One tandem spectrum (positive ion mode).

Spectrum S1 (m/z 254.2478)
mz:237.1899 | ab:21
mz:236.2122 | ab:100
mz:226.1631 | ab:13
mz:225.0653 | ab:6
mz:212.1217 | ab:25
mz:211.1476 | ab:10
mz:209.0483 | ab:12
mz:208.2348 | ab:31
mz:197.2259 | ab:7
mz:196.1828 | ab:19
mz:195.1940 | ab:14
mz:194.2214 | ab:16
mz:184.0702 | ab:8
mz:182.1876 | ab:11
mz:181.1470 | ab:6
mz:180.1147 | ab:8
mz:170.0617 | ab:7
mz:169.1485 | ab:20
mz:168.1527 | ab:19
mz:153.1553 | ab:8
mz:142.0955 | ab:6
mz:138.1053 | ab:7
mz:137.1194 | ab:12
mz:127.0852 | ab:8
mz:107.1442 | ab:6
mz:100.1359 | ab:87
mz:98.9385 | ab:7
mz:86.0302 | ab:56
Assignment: Tentative composition C16H32NO+. Some main peaks are unassigned, so the spectrum may be mixed. tR 4880 s.

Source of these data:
Organism: Homo sapiens
Mass spectrometer: LTQ Orbitrap Velos
Preparation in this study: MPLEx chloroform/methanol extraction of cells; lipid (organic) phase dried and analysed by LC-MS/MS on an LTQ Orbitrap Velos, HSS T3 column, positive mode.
Material: primary lung fibroblasts
Time: 0 h
Method: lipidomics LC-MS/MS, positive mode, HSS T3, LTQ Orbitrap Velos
Treatment: mock infection (no virus)
Dataset: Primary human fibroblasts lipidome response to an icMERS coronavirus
